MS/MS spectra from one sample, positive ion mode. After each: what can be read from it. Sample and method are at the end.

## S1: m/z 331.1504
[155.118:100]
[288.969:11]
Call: Ion C14H23N2O7+, likely [M+H]+ of C14H22N2O7; structure open. A better scan would help confirm this. Confidence 0.76. CE 30.
Peak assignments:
155.118 C8H15N2O+

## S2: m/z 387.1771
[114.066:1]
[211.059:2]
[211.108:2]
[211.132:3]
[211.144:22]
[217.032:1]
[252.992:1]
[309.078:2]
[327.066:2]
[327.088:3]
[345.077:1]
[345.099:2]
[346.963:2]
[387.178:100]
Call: Losses from the precursor: C6H8O6 to 211.144. Fragments with one fitting formula: 114.066 C4H8N3O+. No formula scored well. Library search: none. CE 15.

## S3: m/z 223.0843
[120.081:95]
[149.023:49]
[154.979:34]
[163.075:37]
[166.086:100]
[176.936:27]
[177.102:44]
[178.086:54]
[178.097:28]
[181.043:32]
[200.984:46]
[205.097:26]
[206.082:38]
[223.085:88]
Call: Fragments with one fitting formula: 149.023 C8H5O3+, 120.081 C8H10N+. No formula scored well. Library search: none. CE 20.

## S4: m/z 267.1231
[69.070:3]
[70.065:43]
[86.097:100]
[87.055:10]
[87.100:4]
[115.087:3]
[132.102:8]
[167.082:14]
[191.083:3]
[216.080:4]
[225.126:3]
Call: Fragments with one fitting formula: 132.102 C6H14NO2+, 87.055 C3H7N2O+, 86.097 C5H12N+, 70.065 C4H8N+. No formula scored well. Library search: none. CE 25.

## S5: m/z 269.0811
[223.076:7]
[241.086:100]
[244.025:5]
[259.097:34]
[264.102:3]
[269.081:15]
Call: Best ion formula, uncertain: C16H13O4+. Confidence 0.79. CE 20.
Peak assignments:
223.076 C15H11O2+ (CH2O2 lost)
241.086 C15H13O3+ (CO lost)
269.081 precursor

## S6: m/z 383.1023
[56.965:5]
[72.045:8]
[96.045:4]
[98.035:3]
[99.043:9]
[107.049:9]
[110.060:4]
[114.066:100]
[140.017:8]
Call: Fragments with one fitting formula: 114.066 C4H8N3O+, 107.049 C7H7O+, 72.045 C3H6NO+. Candidate ion formulas, none certain: C15H19N4O6S+ (91% of fragment height). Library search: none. CE 80.

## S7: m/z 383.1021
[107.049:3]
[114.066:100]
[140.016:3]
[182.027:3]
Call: Fragments with one fitting formula: 114.066 C4H8N3O+. Candidate ion formulas, none certain: C15H19N4O6S+ (96% of fragment height). Top candidate: [M+H]+ of C15H18N4O6S. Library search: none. CE 50.

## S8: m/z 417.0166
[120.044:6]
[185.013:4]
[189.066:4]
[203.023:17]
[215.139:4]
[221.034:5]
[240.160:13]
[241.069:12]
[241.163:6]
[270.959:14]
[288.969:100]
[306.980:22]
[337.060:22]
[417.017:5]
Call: Losses from the precursor: SO3 to 337.060, C6H10O4 to 270.959. Fragments with one fitting formula: 120.044 C7H6NO+. No formula scored well. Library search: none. CE 25.

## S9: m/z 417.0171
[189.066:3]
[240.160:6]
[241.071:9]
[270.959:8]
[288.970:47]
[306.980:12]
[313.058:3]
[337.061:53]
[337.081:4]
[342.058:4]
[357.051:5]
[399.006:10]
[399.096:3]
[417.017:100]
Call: Losses from the precursor: H2O to 399.006, SO3 to 337.061, C6H10O4 to 270.959. Candidate ion formulas, none certain: C13H13N4O8S2+ (70% of fragment height). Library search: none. CE 15.

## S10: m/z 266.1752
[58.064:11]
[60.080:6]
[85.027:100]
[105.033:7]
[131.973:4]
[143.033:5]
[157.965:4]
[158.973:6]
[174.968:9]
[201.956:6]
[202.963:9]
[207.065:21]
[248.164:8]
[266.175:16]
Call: Best ion formula, uncertain: C15H24NO3+. CE 25.

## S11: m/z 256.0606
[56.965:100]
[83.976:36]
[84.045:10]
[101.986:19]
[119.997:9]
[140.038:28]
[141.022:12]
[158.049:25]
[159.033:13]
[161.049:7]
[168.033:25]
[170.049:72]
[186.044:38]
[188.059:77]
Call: Reads as calcium adduct ion (CaC8H14N3O4+). Confidence 0.64. CE 50.

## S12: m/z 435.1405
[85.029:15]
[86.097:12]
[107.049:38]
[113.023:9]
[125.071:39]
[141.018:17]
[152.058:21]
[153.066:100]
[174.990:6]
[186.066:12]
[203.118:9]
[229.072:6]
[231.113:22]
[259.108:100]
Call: Losses from the precursor: C6H8O6 to 259.108. Candidate ion formulas, none certain: C20H23N2O9+ (89% of fragment height). Top candidate: [M+H]+ of C20H22N2O9. If C20H23N2O9+: fragments: 259.108 C14H15N2O3+, 231.113 C13H15N2O2+, 203.118 C12H15N2O+, 153.066 C7H9N2O2+, 141.018 C6H5O4+, 125.071 C6H9N2O+, 113.023 C5H5O3+, 107.049 C7H7O+, 86.097 C5H12N+, 85.029 C4H5O2+. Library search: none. CE 40.

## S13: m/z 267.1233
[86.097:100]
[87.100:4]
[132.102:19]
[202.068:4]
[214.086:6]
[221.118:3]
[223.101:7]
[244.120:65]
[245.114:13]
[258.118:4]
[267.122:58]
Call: Fragments with one fitting formula: 132.102 C6H14NO2+, 86.097 C5H12N+. No formula scored well. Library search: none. CE 10.

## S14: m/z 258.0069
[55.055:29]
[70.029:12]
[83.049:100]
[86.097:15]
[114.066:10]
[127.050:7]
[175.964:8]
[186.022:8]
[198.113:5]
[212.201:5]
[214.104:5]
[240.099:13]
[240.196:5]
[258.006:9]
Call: Fragments with one fitting formula: 83.049 C5H7O+, 70.029 C3H4NO+, 55.055 C4H7+. Candidate ion formulas, none certain: C9H8NO6S+ (34% of fragment height). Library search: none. CE 25.

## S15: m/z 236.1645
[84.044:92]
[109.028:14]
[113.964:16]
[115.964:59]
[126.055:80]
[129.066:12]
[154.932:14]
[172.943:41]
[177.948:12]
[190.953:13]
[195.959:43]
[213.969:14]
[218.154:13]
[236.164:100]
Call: Best ion formula, uncertain: C14H22NO2+. CE 20.

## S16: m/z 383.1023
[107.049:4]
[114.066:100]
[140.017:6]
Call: Candidate ion formulas, none certain: C15H19N4O6S+ (89% of fragment height). Top candidate: [M+H]+ of C15H18N4O6S. If C15H19N4O6S+: fragment formulas: 140.017 C6H6NOS+, 114.066 C4H8N3O+. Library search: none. CE 60.

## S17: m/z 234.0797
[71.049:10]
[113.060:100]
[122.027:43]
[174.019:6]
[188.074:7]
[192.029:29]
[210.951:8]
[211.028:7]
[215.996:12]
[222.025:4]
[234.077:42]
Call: Best ion formula, uncertain: C9H16NO4S+. Confidence 0.84. CE 15.
Peak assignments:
71.049 C4H7O+
113.060 C6H9O2+
122.027 C3H8NO2S+
188.074 C8H14NO2S+ (CH2O2 lost)
234.077 precursor

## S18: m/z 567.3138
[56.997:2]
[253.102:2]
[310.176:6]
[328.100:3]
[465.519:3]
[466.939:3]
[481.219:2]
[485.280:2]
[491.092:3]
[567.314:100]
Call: Ion formula C26H43N6O8+; adduct and structure open. A better scan would help confirm this. CE 10.

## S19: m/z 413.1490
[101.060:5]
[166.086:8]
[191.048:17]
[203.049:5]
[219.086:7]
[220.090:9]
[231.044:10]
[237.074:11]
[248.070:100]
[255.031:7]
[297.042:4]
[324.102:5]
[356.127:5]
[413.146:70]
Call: Ion formula C15H26NO12+; adduct and structure open. What was isolated is the M+1 isotope of that ion. CE 15.

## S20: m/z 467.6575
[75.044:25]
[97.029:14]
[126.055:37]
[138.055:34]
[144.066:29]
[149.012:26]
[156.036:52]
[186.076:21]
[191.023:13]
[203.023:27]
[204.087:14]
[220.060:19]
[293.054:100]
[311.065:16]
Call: Fragments with one fitting formula: 144.066 C6H10NO3+, 138.055 C7H8NO2+, 126.055 C6H8NO2+, 97.029 C5H5O2+, 75.044 C3H7O2+. No formula scored well. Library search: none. CE 50.

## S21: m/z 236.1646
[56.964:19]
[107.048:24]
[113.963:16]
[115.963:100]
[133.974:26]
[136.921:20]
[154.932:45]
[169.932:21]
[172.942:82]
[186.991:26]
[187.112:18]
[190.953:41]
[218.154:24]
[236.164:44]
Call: Ion formula C14H22NO2+; adduct and structure open. Some main peaks are unassigned, so the spectrum may be mixed. CE 30.

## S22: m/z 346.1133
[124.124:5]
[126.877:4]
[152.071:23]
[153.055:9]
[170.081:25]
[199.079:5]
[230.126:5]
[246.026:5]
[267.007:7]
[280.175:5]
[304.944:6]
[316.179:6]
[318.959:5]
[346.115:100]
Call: Ion formula C14H20NO9+; adduct and structure open. A better scan would help confirm this. CE 10.

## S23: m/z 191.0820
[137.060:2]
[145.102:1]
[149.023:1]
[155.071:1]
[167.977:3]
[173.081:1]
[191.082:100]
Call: Fragments with one fitting formula: 137.060 C8H9O2+. No formula scored well. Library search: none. CE 15.

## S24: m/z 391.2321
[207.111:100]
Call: Best ion formula, uncertain: C18H32N4NaO4+. Confidence 0.66. CE 40.
Peak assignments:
207.111 C9H16N2NaO2+

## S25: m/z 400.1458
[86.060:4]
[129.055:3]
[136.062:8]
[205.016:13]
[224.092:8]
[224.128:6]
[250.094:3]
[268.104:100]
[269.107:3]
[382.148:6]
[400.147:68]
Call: Ion C15H22N5O8+, likely [M+H]+ of C15H21N5O8; structure open. A better scan would help confirm this. Confidence 0.92. CE 20.
Candidates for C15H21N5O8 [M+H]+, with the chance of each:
OCC1OC(Nc2ncnc3c2ncn3C2OC(CO)C(O)C2O)C(O)C1O: 15%
Nc1ncnc2c1ncn2C1OC(COC2OC(CO)C(O)C2O)C(O)C1O: 3%
something else: 82%
Peak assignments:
136.062 C5H6N5+
224.092 C11H14NO4+
224.128 C12H18NO3+
268.104 C10H14N5O4+
400.147 precursor

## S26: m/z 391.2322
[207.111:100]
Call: Ion formula C18H32N4NaO4+; adduct and structure open. A better scan would help confirm this. Confidence 0.94. CE 15.
Peak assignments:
207.111 C9H16N2NaO2+

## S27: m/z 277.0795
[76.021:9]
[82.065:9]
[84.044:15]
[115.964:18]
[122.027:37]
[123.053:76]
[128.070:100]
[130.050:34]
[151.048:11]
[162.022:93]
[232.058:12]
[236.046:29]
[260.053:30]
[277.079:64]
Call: Losses from the precursor: NH3 to 260.053, CH3NO to 232.058. Fragments with one fitting formula: 130.050 C5H8NO3+, 128.070 C6H10NO2+, 84.044 C4H6NO+, 82.065 C5H8N+. Candidate ion formulas, none certain: C11H14N2NaO5+ (57% of fragment height). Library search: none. CE 30.

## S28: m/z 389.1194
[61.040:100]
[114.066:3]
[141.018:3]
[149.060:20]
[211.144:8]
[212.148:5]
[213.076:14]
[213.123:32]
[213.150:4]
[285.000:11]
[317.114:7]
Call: Candidate ion formulas, none certain: C15H21N2O10+ (64% of fragment height). Top candidate: [M+H]+ of C15H20N2O10. If C15H21N2O10+: fragments: 213.123 C10H17N2O3+, 213.076 C10H13O5+, 211.144 C11H19N2O2+, 149.060 C9H9O2+. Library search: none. CE 20.

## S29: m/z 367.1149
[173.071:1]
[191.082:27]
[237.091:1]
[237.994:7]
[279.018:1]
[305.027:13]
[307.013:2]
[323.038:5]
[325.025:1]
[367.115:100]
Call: Ion C16H19N2O8+, likely [M+H]+ of C16H18N2O8; structure open. A better scan would help confirm this. Confidence 0.72. CE 10.
Peak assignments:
191.082 C10H11N2O2+
367.115 precursor

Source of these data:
Source given for the study: Homo sapiens
Data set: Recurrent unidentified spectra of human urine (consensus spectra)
